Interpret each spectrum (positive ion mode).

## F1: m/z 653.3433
strong (>30%): 70.0655 [C4H8N+] 229.1552 [C11H21N2O3+]
medium (5-30%): 72.0813 [C4H10N+] 86.0970 [C5H12N+] 120.0814 [C8H10N+] 136.0759 [C8H10NO+] 178.0864 [C10H12NO2+] 235.1452 [C13H19N2O2+] 244.1310 277.1561 305.1505 [C16H21N2O4+]
weak (<5%): 226.1191 [C10H16N3O3+] 280.1183 [C14H18NO5+]
Annotation: Ion formula C31H49N4O11+; adduct and structure open. Likely class: Carboxylic acids and derivatives. This scan alone may not settle the call. Estimated probability 0.96. RT = 5.7 min

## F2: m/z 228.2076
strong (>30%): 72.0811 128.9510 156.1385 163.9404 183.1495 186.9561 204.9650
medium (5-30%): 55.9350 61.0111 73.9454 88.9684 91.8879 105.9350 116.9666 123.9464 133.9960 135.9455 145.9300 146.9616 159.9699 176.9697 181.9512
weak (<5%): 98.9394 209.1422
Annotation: Ion formula probably C12H26N3O+. This scan alone may not settle the call. Much of the strong signal is not assigned to this ion. RT = 5.7 min

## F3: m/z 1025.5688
strong (>30%): 70.0655 [C4H8N+] 120.0809 [C8H10N+]
medium (5-30%): 72.0811 [C4H10N+] 84.0448 [C4H6NO+] 86.0969 [C5H12N+] 98.0601 [C5H8NO+] 101.0712 [C4H9N2O+] 126.0551 [C6H8NO2+] 148.0612 167.1189 [C9H15N2O+] 171.1499 [C9H19N2O+] 195.1136 [C10H15N2O2+] 199.1441 [C10H19N2O2+] 208.1075 [C10H14N3O2+] 209.0941 217.1333 [C13H17N2O+] 233.1662 245.1116 245.1342 342.1824 [C19H24N3O3+]
weak (<5%): 169.1341 [C9H17N2O+]
Annotation: Ion formula probably C50H77N10O13+. Estimated probability 0.75. RT = 5.8 min

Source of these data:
Acquired on: Q Exactive
Preparation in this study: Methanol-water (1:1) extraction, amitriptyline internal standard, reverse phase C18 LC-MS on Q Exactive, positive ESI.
Setting: anaerobic
Treatment: reference chemical mix
Time: 12 h
Run type: medium control
Method: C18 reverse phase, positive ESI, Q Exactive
Medium: diluted BHI
Extract: methanol-water (1:1)
Title: Bacteroides thetaiotaomicron
Tags: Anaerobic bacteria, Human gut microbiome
